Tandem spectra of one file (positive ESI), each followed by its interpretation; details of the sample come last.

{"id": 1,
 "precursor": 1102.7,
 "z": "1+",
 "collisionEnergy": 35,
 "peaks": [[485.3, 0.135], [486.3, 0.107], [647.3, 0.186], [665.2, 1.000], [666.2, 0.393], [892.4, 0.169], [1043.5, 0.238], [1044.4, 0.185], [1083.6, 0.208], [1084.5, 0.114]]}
[M+H]+ of C60H92N8O11; a weak lead is Aureobasidin A, CCC(C)C1NC(=O)C2CCCN2C(=O)C(Cc2ccccc2)N(C)C(=O)C(Cc2ccccc2)NC(=O)C(C(C)C)N(C)C(=O)C(C(C)CC)OC(=O)C(C(C)(C)O)N(C)C(=O)C(CC(C)C)NC(=O)C(C(C)C)N(C)C1=O or something close to it. What was isolated is the M+1 isotope of that ion. Observed at 43.1 min.

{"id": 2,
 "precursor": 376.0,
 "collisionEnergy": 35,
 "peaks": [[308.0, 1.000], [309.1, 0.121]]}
Tentative composition C15H17Cl3N3O2+. This scan alone may not settle the call. Observed at 46.0 min.

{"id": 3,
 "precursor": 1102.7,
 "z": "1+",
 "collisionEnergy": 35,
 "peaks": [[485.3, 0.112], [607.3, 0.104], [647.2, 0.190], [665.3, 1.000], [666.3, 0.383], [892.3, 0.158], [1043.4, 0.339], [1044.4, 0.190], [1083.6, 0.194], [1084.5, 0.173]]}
[M+H]+ of C60H92N8O11; a weak lead is Aureobasidin A, CCC(C)C1NC(=O)C2CCCN2C(=O)C(Cc2ccccc2)N(C)C(=O)C(Cc2ccccc2)NC(=O)C(C(C)C)N(C)C(=O)C(C(C)CC)OC(=O)C(C(C)(C)O)N(C)C(=O)C(CC(C)C)NC(=O)C(C(C)C)N(C)C1=O or something close to it. What was isolated is the M+1 isotope of that ion. The spectrum may be mixed. Observed at 43.1 min.

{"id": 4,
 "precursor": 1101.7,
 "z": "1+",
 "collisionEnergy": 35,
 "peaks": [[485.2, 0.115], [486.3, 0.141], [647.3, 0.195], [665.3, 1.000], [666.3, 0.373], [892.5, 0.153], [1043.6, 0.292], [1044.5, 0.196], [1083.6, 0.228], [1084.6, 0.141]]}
[M+H]+ of C60H92N8O11; a weak lead is Aureobasidin A, CCC(C)C1NC(=O)C2CCCN2C(=O)C(Cc2ccccc2)N(C)C(=O)C(Cc2ccccc2)NC(=O)C(C(C)C)N(C)C(=O)C(C(C)CC)OC(=O)C(C(C)(C)O)N(C)C(=O)C(CC(C)C)NC(=O)C(C(C)C)N(C)C1=O or something close to it. This scan alone may not settle the call. Observed at 42.4 min.
Structure candidates for C60H92N8O11 [M+H]+, most likely first: Aureobasidin A, CCC(C)C1NC(=O)C2CCCN2C(=O)C(Cc2ccccc2)N(C)C(=O)C(Cc2ccccc2)NC(=O)C(C(C)C)N(C)C(=O)C(C(C)CC)OC(=O)C(C(C)(C)O)N(C)C(=O)C(CC(C)C)NC(=O)C(C(C)C)N(C)C1=O, p=0.52; CCC(C)C1OC(=O)C(C(C)(C)O)N(C)C(=O)C(CC(C)C)NC(=O)C(C(C)C)N(C)C(=O)C(CC(C)C)NC(=O)C2CCCN2C(=O)C(Cc2ccccc2)N(C)C(=O)C(Cc2ccccc2)NC(=O)C(C(C)C)N(C)C1=O, p=0.03; none of these, p=0.45

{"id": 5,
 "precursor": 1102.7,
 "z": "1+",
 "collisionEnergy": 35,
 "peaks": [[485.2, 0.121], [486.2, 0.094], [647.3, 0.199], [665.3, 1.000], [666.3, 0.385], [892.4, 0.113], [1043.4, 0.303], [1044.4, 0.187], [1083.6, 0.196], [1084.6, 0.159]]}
[M+H]+ of C60H92N8O11; a weak lead is Aureobasidin A, CCC(C)C1NC(=O)C2CCCN2C(=O)C(Cc2ccccc2)N(C)C(=O)C(Cc2ccccc2)NC(=O)C(C(C)C)N(C)C(=O)C(C(C)CC)OC(=O)C(C(C)(C)O)N(C)C(=O)C(CC(C)C)NC(=O)C(C(C)C)N(C)C1=O or something close to it. What was isolated is the M+1 isotope of that ion. Observed at 42.4 min.

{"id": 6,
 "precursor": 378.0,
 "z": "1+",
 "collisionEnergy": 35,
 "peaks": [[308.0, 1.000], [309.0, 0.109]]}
Reads as inorganic or metal-containing ion. This scan alone may not settle the call. Observed at 45.7 min.

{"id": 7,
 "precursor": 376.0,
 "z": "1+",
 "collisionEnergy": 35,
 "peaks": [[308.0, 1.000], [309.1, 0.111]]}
Tentative composition C15H17Cl3N3O2+. This scan alone may not settle the call. Observed at 46.0 min.

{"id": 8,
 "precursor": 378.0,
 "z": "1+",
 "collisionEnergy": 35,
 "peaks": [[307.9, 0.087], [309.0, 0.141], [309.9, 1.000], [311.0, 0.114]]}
Reads as inorganic or metal-containing ion. Observed at 45.6 min.

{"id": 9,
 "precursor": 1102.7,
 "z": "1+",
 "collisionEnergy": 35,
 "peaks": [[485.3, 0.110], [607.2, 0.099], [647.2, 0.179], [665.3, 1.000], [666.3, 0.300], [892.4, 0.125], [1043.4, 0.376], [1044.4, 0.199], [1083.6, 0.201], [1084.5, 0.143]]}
Tentative composition C60H93N8O11+. What was isolated is the M+1 isotope of that ion. Observed at 44.6 min.

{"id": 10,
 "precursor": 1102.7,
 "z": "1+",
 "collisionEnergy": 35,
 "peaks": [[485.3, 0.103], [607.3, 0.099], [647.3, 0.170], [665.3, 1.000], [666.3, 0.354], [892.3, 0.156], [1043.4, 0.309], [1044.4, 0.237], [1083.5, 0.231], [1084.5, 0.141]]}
[M+H]+ of C60H92N8O11; a weak lead is Aureobasidin A, CCC(C)C1NC(=O)C2CCCN2C(=O)C(Cc2ccccc2)N(C)C(=O)C(Cc2ccccc2)NC(=O)C(C(C)C)N(C)C(=O)C(C(C)CC)OC(=O)C(C(C)(C)O)N(C)C(=O)C(CC(C)C)NC(=O)C(C(C)C)N(C)C1=O or something close to it. What was isolated is the M+1 isotope of that ion. The spectrum may be mixed. Observed at 43.6 min.

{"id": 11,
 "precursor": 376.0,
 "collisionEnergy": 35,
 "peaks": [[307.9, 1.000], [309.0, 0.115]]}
Tentative composition C15H17Cl3N3O2+. This scan alone may not settle the call. Observed at 46.1 min.

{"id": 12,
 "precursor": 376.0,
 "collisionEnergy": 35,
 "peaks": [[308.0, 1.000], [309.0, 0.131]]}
Tentative composition C15H17Cl3N3O2+. Observed at 45.7 min.

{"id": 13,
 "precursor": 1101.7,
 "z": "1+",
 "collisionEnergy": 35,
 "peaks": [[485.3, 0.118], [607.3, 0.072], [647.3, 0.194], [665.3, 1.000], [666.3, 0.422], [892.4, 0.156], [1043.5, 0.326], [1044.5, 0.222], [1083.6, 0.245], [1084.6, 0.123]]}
[M+H]+ of C60H92N8O11; a weak lead is Aureobasidin A, CCC(C)C1NC(=O)C2CCCN2C(=O)C(Cc2ccccc2)N(C)C(=O)C(Cc2ccccc2)NC(=O)C(C(C)C)N(C)C(=O)C(C(C)CC)OC(=O)C(C(C)(C)O)N(C)C(=O)C(CC(C)C)NC(=O)C(C(C)C)N(C)C1=O or something close to it. This scan alone may not settle the call. Observed at 44.7 min.
Structure candidates for C60H92N8O11 [M+H]+, most likely first: Aureobasidin A, CCC(C)C1NC(=O)C2CCCN2C(=O)C(Cc2ccccc2)N(C)C(=O)C(Cc2ccccc2)NC(=O)C(C(C)C)N(C)C(=O)C(C(C)CC)OC(=O)C(C(C)(C)O)N(C)C(=O)C(CC(C)C)NC(=O)C(C(C)C)N(C)C1=O, p=0.52; none of these, p=0.48

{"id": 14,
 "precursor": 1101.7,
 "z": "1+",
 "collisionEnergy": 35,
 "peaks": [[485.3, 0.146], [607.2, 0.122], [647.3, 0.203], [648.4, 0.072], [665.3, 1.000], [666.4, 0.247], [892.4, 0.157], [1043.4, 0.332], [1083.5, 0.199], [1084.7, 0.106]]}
[M+H]+ of C60H92N8O11; a weak lead is Aureobasidin A, CCC(C)C1NC(=O)C2CCCN2C(=O)C(Cc2ccccc2)N(C)C(=O)C(Cc2ccccc2)NC(=O)C(C(C)C)N(C)C(=O)C(C(C)CC)OC(=O)C(C(C)(C)O)N(C)C(=O)C(CC(C)C)NC(=O)C(C(C)C)N(C)C1=O or something close to it. Observed at 45.8 min.
Structure candidates for C60H92N8O11 [M+H]+, most likely first: Aureobasidin A, CCC(C)C1NC(=O)C2CCCN2C(=O)C(Cc2ccccc2)N(C)C(=O)C(Cc2ccccc2)NC(=O)C(C(C)C)N(C)C(=O)C(C(C)CC)OC(=O)C(C(C)(C)O)N(C)C(=O)C(CC(C)C)NC(=O)C(C(C)C)N(C)C1=O, p=0.56; CCC(C)C1OC(=O)C(C(C)(C)O)N(C)C(=O)C(CC(C)C)NC(=O)C(C(C)C)N(C)C(=O)C(CC(C)C)NC(=O)C2CCCN2C(=O)C(Cc2ccccc2)N(C)C(=O)C(Cc2ccccc2)NC(=O)C(C(C)C)N(C)C1=O, p=0.03; none of these, p=0.41

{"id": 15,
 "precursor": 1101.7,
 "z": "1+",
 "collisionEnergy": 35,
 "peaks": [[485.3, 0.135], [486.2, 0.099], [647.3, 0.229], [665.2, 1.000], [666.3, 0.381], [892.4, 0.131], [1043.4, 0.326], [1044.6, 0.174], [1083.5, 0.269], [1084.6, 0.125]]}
[M+H]+ of C60H92N8O11; a weak lead is Aureobasidin A, CCC(C)C1NC(=O)C2CCCN2C(=O)C(Cc2ccccc2)N(C)C(=O)C(Cc2ccccc2)NC(=O)C(C(C)C)N(C)C(=O)C(C(C)CC)OC(=O)C(C(C)(C)O)N(C)C(=O)C(CC(C)C)NC(=O)C(C(C)C)N(C)C1=O or something close to it. This scan alone may not settle the call. Observed at 42.8 min.
Structure candidates for C60H92N8O11 [M+H]+, most likely first: Aureobasidin A, CCC(C)C1NC(=O)C2CCCN2C(=O)C(Cc2ccccc2)N(C)C(=O)C(Cc2ccccc2)NC(=O)C(C(C)C)N(C)C(=O)C(C(C)CC)OC(=O)C(C(C)(C)O)N(C)C(=O)C(CC(C)C)NC(=O)C(C(C)C)N(C)C1=O, p=0.52; CCC(C)C1OC(=O)C(C(C)(C)O)N(C)C(=O)C(CC(C)C)NC(=O)C(C(C)C)N(C)C(=O)C(CC(C)C)NC(=O)C2CCCN2C(=O)C(Cc2ccccc2)N(C)C(=O)C(Cc2ccccc2)NC(=O)C(C(C)C)N(C)C1=O, p=0.05; CCC(C)C1NC(=O)C2CCCN2C(=O)C(Cc2ccccc2)N(C)C(=O)C(Cc2ccccc2)NC(=O)C(C(C)C)N(C)C(=O)C(C(C)CC)OC(=O)C(C(O)CC)N(C)C(=O)C(CC(C)C)NC(=O)C(C(C)C)N(C)C1=O, p=0.03; none of these, p=0.40

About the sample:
Instrument: LTQ-FT (Thermo Fisher Scientific)
Run details: blank or medium control
Project: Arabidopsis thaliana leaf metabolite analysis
